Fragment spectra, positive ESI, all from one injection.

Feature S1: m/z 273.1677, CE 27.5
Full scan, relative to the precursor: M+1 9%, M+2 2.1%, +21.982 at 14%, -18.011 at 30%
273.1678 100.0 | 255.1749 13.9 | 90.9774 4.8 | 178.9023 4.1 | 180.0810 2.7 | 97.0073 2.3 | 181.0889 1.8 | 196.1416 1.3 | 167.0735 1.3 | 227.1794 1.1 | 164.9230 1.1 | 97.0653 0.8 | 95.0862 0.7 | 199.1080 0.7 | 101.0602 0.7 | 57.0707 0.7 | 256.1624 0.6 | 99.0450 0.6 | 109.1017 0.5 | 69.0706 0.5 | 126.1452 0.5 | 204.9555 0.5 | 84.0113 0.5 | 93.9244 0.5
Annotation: Ion formula C12H26NaO5+; adduct and structure open. This ion alone may not settle the call. tR 18.3 min.

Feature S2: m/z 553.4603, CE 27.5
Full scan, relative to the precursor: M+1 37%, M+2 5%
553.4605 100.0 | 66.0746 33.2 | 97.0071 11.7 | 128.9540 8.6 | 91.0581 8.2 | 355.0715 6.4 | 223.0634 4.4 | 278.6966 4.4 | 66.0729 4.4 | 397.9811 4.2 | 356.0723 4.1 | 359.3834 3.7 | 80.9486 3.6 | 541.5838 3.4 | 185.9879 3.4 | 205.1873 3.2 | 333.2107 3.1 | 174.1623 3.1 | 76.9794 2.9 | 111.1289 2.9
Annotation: Ion formula C35H62NaO3+; adduct and structure open. This ion alone may not settle the call. tR 18.4 min.

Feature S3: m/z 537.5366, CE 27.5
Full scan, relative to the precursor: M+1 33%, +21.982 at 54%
282.2797 100.0 = C18H36NO+ | 299.3064 30.8 = C18H39N2O+ | 281.2958 29.8 = C18H37N2+ | 300.0627 6.9 | 299.0622 5.5 | 97.0064 4.5 | 167.0559 3.3
Annotation: [M+H]+ of C34H68N2O2; probably N-[2-(hexadecanoylamino)ethyl]hexadecanamide, CCCCCCCCCCCCCCCC(=O)NCCNC(=O)CCCCCCCCCCCCCCC or a near isomer. Likely class: Fatty Acyls. tR 18.4 min.
Possible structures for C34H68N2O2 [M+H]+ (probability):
- N-[2-(hexadecanoylamino)ethyl]hexadecanamide, CCCCCCCCCCCCCCCC(=O)NCCNC(=O)CCCCCCCCCCCCCCC, p=0.72
- 2-hexyl-N-[2-(2-hexyldecanoylamino)ethyl]decanamide, CCCCCCCCC(CCCCCC)C(=O)NCCNC(=O)C(CCCCCC)CCCCCCCC, p=0.04
- something else, p=0.24

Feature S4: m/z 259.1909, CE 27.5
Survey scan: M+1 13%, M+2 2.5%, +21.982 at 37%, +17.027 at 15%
129.0550 100.0 = C6H9O3+ (loss of C8H18O) | 129.0187 45.7 | 111.0446 40.0 = C6H7O2+ (loss of C8H20O2) | 147.0656 39.0 = C6H11O4+ (loss of C8H16) | 101.0603 37.6 = C5H9O2+ (loss of C9H18O2) | 66.0629 16.1 | 185.1179 14.7 = C10H17O3+ (loss of C4H10O) | 171.1019 14.2 = C9H15O3+ (loss of C5H12O) | 57.0708 11.9 = C4H9+ | 189.1124 10.1 = C9H17O4+ (loss of C5H10) | 245.1750 7.2 = C13H25O4+ (loss of CH2) | 167.0733 6.4 | 97.0068 6.0 | 185.0811 3.9 | 62.9826 3.9 | 71.0863 3.8 | 217.1586 3.7 | 203.1284 3.4 | 66.0610 3.3
Annotation: Ion C14H27O4+, likely [M+H]+ of C14H26O4; structure open. Likely class: Fatty Acyls. tR 18.4 min.
Possible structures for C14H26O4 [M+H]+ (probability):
- Diisobutyl adipate, CC(C)COC(=O)CCCCC(=O)OCC(C)C, p=0.30
- dibutyladipate, CCCCOC(=O)CCCCC(=O)OCCCC, p=0.21
- something else, p=0.49

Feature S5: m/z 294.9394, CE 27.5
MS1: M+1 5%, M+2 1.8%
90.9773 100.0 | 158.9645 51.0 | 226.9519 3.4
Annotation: Reads as inorganic or metal-containing ion. tR 18.4 min.

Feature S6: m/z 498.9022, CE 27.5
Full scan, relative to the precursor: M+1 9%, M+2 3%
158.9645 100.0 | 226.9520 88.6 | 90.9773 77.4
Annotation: Reads as salt cluster ion (C7H3O10F6Na6+). tR 18.4 min.

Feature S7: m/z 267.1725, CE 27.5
98.9848 100.0 = H4O4P+ (loss of C12H24) | 159.0420 26.5 | 249.1854 11.6 | 231.1750 6.9 | 155.0470 6.7 = C4H12O4P+ (loss of C8H16) | 189.1643 6.6 | 95.0862 6.6 = C7H11+ (loss of C5H17O4P) | 221.1905 5.4 | 163.1486 5.3 = C12H19+ (loss of H9O4P) | 203.1797 4.9 | 209.0789 4.9 | 147.1171 4.7 = C11H15+ (loss of CH13O4P) | 213.1641 4.4 | 62.9826 4.4 | 83.0862 3.6 | 57.0707 3.4 | 109.1018 3.3
Annotation: [M+H]+ of C12H27O4P; best candidate, uncertain: Tributyl phosphate, CCCCOP(=O)(OCCCC)OCCCC. A better scan would help confirm this. The spectrum may be mixed. tR 18.4 min.
Possible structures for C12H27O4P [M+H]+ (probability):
- Tributyl phosphate, CCCCOP(=O)(OCCCC)OCCCC, p=0.55
- Triisobutyl phosphate, CC(C)COP(=O)(OCC(C)C)OCC(C)C, p=0.05
- something else, p=0.40

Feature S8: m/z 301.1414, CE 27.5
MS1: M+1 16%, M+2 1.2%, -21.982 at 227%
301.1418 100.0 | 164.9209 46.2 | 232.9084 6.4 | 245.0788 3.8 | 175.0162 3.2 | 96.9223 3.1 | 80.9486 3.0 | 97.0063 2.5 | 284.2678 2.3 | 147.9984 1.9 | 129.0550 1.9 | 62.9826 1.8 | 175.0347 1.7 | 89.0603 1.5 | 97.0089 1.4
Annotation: Ion formula probably C16H22NaO4+. A better scan would help confirm this. tR 18.4 min.

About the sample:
Organism: Homo sapiens
Instrument: Thermo Q Exactive Orbitrap
Study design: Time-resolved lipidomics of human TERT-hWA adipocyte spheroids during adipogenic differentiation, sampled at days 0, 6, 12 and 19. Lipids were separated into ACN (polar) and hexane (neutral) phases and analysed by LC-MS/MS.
This injection: extract: ACN phase; material: Adipocyte spheroids; treatment: adipogenic differentiation cocktail; strain: TERT-hWA; time: day 19; method: ACN phase; reversed phase C18; positive mode
Title: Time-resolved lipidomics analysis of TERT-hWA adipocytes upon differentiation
